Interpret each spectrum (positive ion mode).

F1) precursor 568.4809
87.0436=4% (C4H7O2+)
89.0589=5%
92.0702=5%
111.1111=4%
131.0784=4%
133.0844=20%
141.1682=3%
173.1310=3% (C13H17+)
177.1108=22%
221.1374=5%
227.1374=3%
239.0865=3%
278.1745=4%
279.1166=4%
283.2895=3%
284.1677=4%
313.3082=4%
314.2636=4%
327.2035=11% (C14H31O8+)
328.2023=8%
357.3279=3%
401.3809=3%
407.3459=5%
551.4495=77% (C30H63O8+ (NH3 lost))
552.4547=17%
553.3928=3%
553.4607=6%
568.4790=100% (C30H66NO8+ precursor)
Which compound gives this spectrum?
Tentatively CCCCCCCCCCCCCCCCOCCOCCOCCOCCOCCOCCOCCO or a related isomer (C30H62O8, [M+NH4]+). Likely class: Organooxygen compounds. Observed at 468 s.
Chance of each structure for C30H62O8 [M+NH4]+: CCCCCCCCCCCCCCCCOCCOCCOCCOCCOCCOCCOCCO 51% | CCCCCCCCC(CCCCCC)COCCOCCOCCOCCOCCOCCOCCO 4% | not listed 45%

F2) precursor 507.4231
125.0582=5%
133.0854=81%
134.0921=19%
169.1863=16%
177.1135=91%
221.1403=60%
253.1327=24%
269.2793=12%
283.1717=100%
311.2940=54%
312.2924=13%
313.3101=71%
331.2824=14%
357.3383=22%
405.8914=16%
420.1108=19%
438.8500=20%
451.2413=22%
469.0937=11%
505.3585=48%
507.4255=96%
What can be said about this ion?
Ion formula probably C28H59O7+. Observed at 470 s.

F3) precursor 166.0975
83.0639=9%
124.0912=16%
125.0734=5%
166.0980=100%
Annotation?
Ion formula probably C8H12N3O+. Observed at 479 s.

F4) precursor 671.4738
85.1002=12% (C6H13+)
94.0675=6%
97.0611=6%
97.1016=7% (C7H13+)
101.0616=7%
117.0882=6%
126.1005=6%
154.0998=8%
171.1024=18% (C9H15O3+)
175.1317=13% (C9H19O3+)
177.1111=6%
189.1145=20%
190.1110=6%
203.1832=6%
227.1258=96%
228.1326=15%
245.1392=15% (C12H21O5+)
397.2209=99% (C21H33O7+)
401.2406=6% (C17H37O10+)
415.2323=100% (C21H35O8+)
416.2398=16% (C21H36O8+•)
483.3672=79% (C28H51O6+)
484.3693=19%
496.3730=6%
589.4045=6%
653.4601=52% (C37H65O9+ (H2O lost))
654.4649=44% (C37H66O9+•)
655.4661=16%
Identity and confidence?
Ion formula probably C37H67O10+. Observed at 484 s.

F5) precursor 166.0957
124.0861=12% (C6H10N3+ (C2H2O lost))
125.0675=5%
125.0848=4%
148.0865=2% (C8H10N3+ (H2O lost))
150.0670=4% (C7H8N3O+ (CH4 lost))
151.0100=4%
166.0960=100% (C8H12N3O+ precursor)
Which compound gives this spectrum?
Ion formula probably C8H12N3O+. Observed at 486 s.

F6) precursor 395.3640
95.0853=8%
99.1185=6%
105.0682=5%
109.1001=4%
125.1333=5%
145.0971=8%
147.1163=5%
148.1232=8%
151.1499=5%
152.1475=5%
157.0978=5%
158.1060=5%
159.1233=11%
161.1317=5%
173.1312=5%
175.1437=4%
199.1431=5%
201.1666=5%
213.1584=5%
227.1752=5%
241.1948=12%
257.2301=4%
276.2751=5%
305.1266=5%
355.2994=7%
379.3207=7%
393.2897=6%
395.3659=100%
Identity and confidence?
Ion formula probably C29H47+. This scan alone may not settle the call. Observed at 497 s.

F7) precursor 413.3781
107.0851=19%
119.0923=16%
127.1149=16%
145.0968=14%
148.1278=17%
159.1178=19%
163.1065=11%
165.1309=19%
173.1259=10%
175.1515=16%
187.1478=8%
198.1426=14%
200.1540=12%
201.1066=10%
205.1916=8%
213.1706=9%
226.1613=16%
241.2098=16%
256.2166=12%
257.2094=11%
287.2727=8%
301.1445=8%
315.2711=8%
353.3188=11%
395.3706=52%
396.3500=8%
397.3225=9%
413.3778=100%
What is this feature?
Composition C29H49O+; not identified further. Observed at 497 s.

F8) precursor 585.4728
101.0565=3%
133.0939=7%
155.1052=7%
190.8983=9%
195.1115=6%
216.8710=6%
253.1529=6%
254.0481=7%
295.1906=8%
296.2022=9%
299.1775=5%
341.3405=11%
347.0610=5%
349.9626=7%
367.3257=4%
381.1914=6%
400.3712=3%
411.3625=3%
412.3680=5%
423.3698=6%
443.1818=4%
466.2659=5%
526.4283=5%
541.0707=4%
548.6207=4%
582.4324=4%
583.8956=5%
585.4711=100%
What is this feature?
Ion formula probably C32H66NaO7+. This ion alone may not settle the call. Observed at 523 s.

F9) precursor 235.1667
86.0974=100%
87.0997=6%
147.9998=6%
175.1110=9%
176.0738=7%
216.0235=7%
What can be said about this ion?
Fragments with one fitting formula: 86.0974 C5H12N+. Often a marker: 86.0974 (leucine or isoleucine immonium); isomers are possible. Observed at 533 s.

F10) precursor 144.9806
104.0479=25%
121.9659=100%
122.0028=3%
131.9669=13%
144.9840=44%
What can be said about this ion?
Ion formula probably C2H7ClO3P+. This scan alone may not settle the call. Some main peaks are unassigned, so the spectrum may be mixed. Observed at 549 s.

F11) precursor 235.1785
86.0957=12% (C5H12N+)
95.0612=3% (C5H7N2+)
105.0039=3%
197.0913=4%
235.1787=100% (C14H23N2O+ precursor)
Which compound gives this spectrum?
Ion formula probably C14H23N2O+. This scan alone may not settle the call. Observed at 553 s.

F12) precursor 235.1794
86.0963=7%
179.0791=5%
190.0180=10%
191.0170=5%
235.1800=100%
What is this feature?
Ion formula probably C14H23N2O+. Observed at 575 s.

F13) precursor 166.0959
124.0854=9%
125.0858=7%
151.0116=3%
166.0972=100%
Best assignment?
Ion formula probably C8H12N3O+. This scan alone may not settle the call. Observed at 576 s.

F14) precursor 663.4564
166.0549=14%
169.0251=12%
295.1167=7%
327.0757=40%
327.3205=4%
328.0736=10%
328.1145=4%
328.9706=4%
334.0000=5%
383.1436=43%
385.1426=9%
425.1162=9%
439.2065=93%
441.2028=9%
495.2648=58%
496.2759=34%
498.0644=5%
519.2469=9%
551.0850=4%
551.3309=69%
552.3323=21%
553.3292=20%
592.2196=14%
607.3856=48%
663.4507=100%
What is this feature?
[M+H]+ of C42H63O4P, probably Tris(2,4-di-tert-butylphenyl)phosphate, CC(C)(C)c1ccc(OP(=O)(Oc2ccc(C(C)(C)C)cc2C(C)(C)C)Oc2ccc(C(C)(C)C)cc2C(C)(C)C)c(C(C)(C)C)c1. Observed at 590 s.

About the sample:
Source: Homo sapiens
Instrument: maXis
Preparation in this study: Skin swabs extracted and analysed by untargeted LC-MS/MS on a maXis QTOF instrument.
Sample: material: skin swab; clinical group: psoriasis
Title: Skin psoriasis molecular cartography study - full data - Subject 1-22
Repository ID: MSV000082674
